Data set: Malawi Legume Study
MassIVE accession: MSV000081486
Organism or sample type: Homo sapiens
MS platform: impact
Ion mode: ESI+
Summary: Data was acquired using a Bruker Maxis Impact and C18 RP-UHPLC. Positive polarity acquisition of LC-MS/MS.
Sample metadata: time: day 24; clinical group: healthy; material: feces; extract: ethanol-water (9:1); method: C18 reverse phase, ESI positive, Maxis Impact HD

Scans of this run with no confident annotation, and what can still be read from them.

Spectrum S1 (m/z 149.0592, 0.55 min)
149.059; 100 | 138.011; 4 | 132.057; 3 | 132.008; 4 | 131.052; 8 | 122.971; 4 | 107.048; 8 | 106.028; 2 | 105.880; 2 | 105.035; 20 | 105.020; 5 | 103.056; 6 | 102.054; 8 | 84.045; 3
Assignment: Ion C9H9O2+, likely [M+H]+ of C9H8O2; structure open.

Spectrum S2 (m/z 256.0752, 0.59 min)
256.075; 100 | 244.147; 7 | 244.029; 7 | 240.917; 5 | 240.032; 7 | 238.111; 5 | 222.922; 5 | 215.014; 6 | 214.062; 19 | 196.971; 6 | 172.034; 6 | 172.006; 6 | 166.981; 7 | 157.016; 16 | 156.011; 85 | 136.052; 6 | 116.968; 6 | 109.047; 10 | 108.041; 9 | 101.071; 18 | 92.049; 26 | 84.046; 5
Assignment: Small ions: 101.071 C4H9N2O+, 92.049 C6H6N+.

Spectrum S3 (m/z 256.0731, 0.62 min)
256.073; 74 <C10H14N3O3S+ (precursor)> | 227.800; 7 | 223.069; 4 | 215.199; 4 | 214.064; 9 <C8H12N3O2S+ loss of C2H2O> | 213.251; 6 | 213.113; 4 | 194.953; 5 | 193.014; 5 | 163.017; 7 <C4H7N2O3S+ loss of C6H7N> | 157.013; 10 | 156.011; 100 <C6H6NO2S+> | 141.949; 4 | 136.928; 5 | 129.107; 6 | 109.046; 8 | 108.043; 23 <C6H6NO+> | 105.038; 6 <C4H9OS+> | 102.071; 5 | 101.071; 38 <C4H9N2O+> | 93.055; 5 | 92.050; 14 <C6H6N+>
Assignment: Ion C10H14N3O3S+, likely [M+H]+ of C10H13N3O3S; structure open. Likely class: Benzene and substituted derivatives.
Ranked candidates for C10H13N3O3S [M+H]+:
  4-amino-N-(5-oxopyrrolidin-3-yl)benzenesulfonamide, Nc1ccc(S(=O)(=O)NC2CNC(=O)C2)cc1: 0.10
  N'-(4-aminophenyl)sulfonyl-3-oxobutanimidamide, CC(=O)CC(N)=NS(=O)(=O)c1ccc(N)cc1: 0.08
  4-amino-N-(5-methyl-2H-1,3-oxazol-3-yl)benzenesulfonamide, CC1=CN(NS(=O)(=O)c2ccc(N)cc2)CO1: 0.04
  other: 0.78

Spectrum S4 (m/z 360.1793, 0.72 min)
343.011; 3 | 316.065; 4 | 287.174; 5 | 267.054; 3 | 262.926; 4 | 254.174; 3 | 221.113; 3 | 189.161; 5 | 185.158; 4 | 185.038; 6 | 165.076; 4 | 164.090; 7 | 163.075; 100 <C10H11O2+> | 163.042; 3 | 162.029; 5 | 149.993; 4 | 149.062; 13 | 125.033; 3 | 121.033; 7 | 116.072; 4 | 106.040; 4 | 105.032; 17
Assignment: Composition C20H26NO5+; not identified further. This scan alone may not settle the call.

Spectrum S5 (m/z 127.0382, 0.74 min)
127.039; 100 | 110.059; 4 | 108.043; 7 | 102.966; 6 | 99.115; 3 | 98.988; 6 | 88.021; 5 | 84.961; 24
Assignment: Best ion formula, uncertain: C6H7O3+. This scan alone may not settle the call.

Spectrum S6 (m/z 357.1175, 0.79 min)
339.099; 16 | 298.089; 9 | 275.965; 7 | 256.981; 6 | 224.940; 11 | 222.925; 9 | 221.948; 8 | 221.118; 7 <C13H17O3+> | 209.013; 7 | 189.952; 8 | 171.113; 6 | 166.058; 21 | 165.054; 100 <C9H9O3+> | 163.074; 41 <C10H11O2+> | 158.930; 10 | 140.997; 8 | 137.059; 14 <C8H9O2+> | 135.118; 9 <C10H15+> | 124.047; 6 | 123.044; 47 <C7H7O2+> | 105.031; 23 | 80.945; 8
Assignment: Ion C16H21O9+, likely [M+H]+ of C16H20O9; structure open.
Ranked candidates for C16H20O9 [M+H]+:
  O=C(CCc1ccc(O)c(O)c1)OC1CC(O)(C(=O)O)CC(O)C1O: 0.21
  other: 0.79

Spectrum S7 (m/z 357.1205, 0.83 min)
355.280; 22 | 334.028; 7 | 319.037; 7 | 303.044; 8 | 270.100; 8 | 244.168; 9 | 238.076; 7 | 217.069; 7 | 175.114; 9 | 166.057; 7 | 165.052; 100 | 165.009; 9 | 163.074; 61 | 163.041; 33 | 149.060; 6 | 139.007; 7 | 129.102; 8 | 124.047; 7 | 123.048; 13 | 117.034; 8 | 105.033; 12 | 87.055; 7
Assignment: Best ion formula, uncertain: C16H21O9+. This scan alone may not settle the call. Much of the strong signal is not assigned to this ion.

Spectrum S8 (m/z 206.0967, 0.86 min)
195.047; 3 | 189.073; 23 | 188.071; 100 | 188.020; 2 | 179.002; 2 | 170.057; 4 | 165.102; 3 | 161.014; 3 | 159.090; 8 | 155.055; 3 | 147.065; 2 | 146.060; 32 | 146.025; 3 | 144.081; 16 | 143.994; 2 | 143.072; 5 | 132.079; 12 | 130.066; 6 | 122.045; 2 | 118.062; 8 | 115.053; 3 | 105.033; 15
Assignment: No annotation.

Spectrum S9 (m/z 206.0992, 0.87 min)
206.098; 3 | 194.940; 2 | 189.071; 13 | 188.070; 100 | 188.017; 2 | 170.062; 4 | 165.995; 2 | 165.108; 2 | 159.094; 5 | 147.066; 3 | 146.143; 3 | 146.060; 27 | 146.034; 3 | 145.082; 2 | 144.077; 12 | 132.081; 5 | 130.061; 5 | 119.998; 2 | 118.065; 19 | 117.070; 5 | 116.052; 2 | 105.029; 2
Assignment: Small ions: 132.081 C9H10N+, 118.065 C8H8N+.

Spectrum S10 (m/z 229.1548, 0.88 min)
229.155; 55 <C11H21N2O3+ (precursor)> | 223.019; 10 | 215.022; 16 | 213.160; 7 | 212.205; 7 | 211.094; 7 | 208.050; 9 | 206.030; 7 | 200.056; 9 | 181.950; 6 | 177.000; 6 | 169.083; 7 | 149.056; 6 | 147.046; 7 | 146.956; 7 | 123.946; 8 | 117.088; 6 | 116.072; 93 <C5H10NO2+> | 105.033; 16 <C7H5O+> | 87.098; 5 | 86.096; 100 <C5H12N+> | 75.044; 9 <C3H7O2+>
Assignment: Ion C11H21N2O3+, likely [M+H]+ of C11H20N2O3; structure open. Likely class: Carboxylic acids and derivatives.
Ranked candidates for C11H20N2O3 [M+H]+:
  Leucylproline, CC(C)CC(N)C(=O)N1CCCC1C(=O)O: 0.13
  H-Ile-Pro-OH, CCC(C)C(N)C(=O)N1CCCC1C(=O)O: 0.11
  other: 0.76

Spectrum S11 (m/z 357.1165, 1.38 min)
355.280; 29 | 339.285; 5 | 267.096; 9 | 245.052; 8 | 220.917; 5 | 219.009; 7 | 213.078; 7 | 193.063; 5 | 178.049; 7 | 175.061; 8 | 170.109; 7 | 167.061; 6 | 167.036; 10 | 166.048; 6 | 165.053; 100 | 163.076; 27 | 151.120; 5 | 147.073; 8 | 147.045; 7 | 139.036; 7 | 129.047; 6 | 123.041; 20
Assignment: Best ion formula, uncertain: C16H21O9+. This scan alone may not settle the call.

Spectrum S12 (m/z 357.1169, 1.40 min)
355.285; 8 | 355.228; 5 | 348.975; 5 | 345.040; 6 | 316.023; 4 | 313.080; 5 | 295.050; 4 | 288.025; 5 | 275.165; 7 | 268.070; 5 | 207.065; 5 <C11H11O4+> | 196.018; 4 | 182.988; 6 | 176.064; 6 | 167.067; 9 | 166.058; 10 | 165.054; 100 <C9H9O3+> | 163.075; 13 <C10H11O2+> | 163.038; 4 <C9H7O3+> | 124.041; 4 | 123.044; 52 <C7H7O2+> | 105.027; 6
Assignment: Ion C16H21O9+, likely [M+H]+ of C16H20O9; structure open. This scan alone may not settle the call.
Ranked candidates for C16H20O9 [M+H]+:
  O=C(CCc1ccc(O)c(O)c1)OC1CC(O)(C(=O)O)CC(O)C1O: 0.12
  other: 0.88

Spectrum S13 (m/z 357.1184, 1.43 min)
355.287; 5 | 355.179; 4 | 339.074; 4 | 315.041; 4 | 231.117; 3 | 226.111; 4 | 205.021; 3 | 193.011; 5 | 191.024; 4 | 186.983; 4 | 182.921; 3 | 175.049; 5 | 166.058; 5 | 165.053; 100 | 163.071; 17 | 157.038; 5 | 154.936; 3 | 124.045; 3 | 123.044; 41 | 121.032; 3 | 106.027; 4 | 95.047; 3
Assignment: Composition C16H21O9+; not identified further. This scan alone may not settle the call.

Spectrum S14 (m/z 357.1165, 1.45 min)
355.290; 7 | 355.223; 4 | 314.149; 5 | 311.111; 5 <C15H19O7+ loss of CH2O2> | 309.932; 4 | 302.067; 4 | 300.026; 4 | 269.896; 5 | 232.050; 5 | 212.991; 4 | 179.072; 5 | 166.052; 8 | 165.054; 100 <C9H9O3+> | 163.074; 11 <C10H11O2+> | 147.067; 4 | 139.041; 6 | 137.060; 4 <C8H9O2+> | 123.043; 49 <C7H7O2+> | 123.022; 5 | 111.042; 4 | 105.035; 7 | 83.051; 4
Assignment: Best ion formula, uncertain: C16H21O9+.
Ranked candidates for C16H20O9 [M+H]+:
  O=C(CCc1ccc(O)c(O)c1)OC1CC(O)(C(=O)O)CC(O)C1O: 0.14
  other: 0.86

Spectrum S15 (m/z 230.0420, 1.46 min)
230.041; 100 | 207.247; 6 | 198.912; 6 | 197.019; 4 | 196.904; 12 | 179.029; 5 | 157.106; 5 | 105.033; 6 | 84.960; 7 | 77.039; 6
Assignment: Best ion formula, uncertain: C10H9NNaO4+. Another ion of the same compound would help confirm this.
